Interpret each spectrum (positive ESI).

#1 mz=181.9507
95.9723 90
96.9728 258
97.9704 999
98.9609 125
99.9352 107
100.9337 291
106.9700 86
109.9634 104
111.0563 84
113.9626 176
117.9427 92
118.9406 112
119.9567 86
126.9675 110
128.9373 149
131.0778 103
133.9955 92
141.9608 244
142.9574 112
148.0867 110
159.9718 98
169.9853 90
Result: Likely inorganic or metal-containing ion. This scan alone may not settle the call. Retention 16.6 min.

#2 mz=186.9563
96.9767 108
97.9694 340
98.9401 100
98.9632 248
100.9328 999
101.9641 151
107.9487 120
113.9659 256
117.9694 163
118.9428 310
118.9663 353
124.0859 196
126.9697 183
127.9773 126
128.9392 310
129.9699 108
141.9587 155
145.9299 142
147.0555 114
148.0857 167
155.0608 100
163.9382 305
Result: Likely inorganic or metal-containing ion. This scan alone may not settle the call. Retention 16.6 min.

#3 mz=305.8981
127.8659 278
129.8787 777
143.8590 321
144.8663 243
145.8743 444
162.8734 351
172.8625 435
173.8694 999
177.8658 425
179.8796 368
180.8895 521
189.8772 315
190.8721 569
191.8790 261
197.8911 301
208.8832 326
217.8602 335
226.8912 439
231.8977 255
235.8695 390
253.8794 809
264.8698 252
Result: Likely inorganic or metal-containing ion. Retention 17.0 min.

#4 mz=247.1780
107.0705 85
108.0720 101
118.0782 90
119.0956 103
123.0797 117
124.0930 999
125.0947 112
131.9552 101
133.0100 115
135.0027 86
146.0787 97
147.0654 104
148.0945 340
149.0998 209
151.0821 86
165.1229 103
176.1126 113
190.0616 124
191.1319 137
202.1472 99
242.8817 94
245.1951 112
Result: Possibly a dimer of the ion at 124.0930. Formula: undetermined. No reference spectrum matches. Retention 12.7 min.

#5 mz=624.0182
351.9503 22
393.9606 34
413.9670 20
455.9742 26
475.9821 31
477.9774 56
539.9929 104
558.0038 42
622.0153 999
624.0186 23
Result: Likely inorganic or metal-containing ion. Retention 17.0 min.

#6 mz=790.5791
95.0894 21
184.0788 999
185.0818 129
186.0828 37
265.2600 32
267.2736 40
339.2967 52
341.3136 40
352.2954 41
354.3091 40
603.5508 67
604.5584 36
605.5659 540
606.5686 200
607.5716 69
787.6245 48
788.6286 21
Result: Tentative composition C46H81NO7P+. This scan alone may not settle the call. Much of the strong signal is not assigned to this ion. Retention 11.8 min.

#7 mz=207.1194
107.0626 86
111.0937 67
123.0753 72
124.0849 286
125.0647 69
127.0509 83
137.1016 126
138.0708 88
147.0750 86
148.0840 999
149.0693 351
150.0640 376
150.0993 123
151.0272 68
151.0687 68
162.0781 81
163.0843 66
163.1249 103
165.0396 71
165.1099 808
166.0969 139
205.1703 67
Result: Losses from the precursor: C2H2O to 165.1099. Low-mass fragments fit 147.0750 C5H11N2O3+. Formula: undetermined. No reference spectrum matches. Retention 16.2 min.

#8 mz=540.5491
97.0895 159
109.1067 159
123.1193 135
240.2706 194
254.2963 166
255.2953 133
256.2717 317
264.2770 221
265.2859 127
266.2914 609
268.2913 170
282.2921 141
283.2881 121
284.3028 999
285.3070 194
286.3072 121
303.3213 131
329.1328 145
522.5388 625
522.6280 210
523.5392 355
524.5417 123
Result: Losses from the precursor: H2O to 522.5388. Formula: undetermined. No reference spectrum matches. Retention 13.0 min.

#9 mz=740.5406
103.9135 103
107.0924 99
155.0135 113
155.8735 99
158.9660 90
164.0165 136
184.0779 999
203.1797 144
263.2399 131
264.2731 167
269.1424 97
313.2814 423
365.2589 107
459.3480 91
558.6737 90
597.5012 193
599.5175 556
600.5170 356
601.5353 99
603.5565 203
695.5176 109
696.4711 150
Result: Losses from the precursor: CH3NO to 695.5176, C2H8NO4P to 599.5175. Formula: undetermined. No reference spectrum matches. Retention 12.0 min.

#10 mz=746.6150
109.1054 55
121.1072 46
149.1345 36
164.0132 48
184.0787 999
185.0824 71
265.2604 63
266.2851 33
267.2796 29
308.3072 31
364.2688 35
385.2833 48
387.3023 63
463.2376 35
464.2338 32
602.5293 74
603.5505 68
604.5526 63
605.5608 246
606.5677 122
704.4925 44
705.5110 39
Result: Tentative composition C41H85N3O6P+. This scan alone may not settle the call. Much of the strong signal is not assigned to this ion. Retention 12.3 min.

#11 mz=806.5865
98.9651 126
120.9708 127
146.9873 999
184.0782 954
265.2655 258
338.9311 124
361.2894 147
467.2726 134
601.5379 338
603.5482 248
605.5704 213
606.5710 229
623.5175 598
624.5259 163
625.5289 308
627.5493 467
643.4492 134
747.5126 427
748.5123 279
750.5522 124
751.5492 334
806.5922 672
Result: Losses from the precursor: C3H9N to 747.5126. Formula: undetermined. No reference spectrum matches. Retention 12.4 min.

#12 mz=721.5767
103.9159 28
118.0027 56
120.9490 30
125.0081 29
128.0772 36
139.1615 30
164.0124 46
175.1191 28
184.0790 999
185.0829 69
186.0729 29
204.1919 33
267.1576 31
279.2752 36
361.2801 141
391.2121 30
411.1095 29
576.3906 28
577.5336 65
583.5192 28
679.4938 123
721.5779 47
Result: Tentative composition C39H82N2O7P+. This scan alone may not settle the call. Much of the strong signal is not assigned to this ion. Retention 12.4 min.

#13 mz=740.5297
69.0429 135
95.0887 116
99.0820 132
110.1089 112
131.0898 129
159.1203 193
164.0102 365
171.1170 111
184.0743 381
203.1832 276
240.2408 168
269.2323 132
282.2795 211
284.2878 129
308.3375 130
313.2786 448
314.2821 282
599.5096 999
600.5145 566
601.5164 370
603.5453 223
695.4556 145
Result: Losses from the precursor: C2H8NO4P to 599.5096. Low-mass fragments fit 171.1170 C13H15+. Formula: undetermined. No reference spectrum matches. Retention 11.9 min.

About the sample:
Organism: Homo sapiens
Mass spectrometer: maXis
Study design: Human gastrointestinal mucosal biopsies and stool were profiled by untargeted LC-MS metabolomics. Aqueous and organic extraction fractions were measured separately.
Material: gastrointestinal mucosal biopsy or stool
Method: organic extract, maXis
Study: Human dataset
Repository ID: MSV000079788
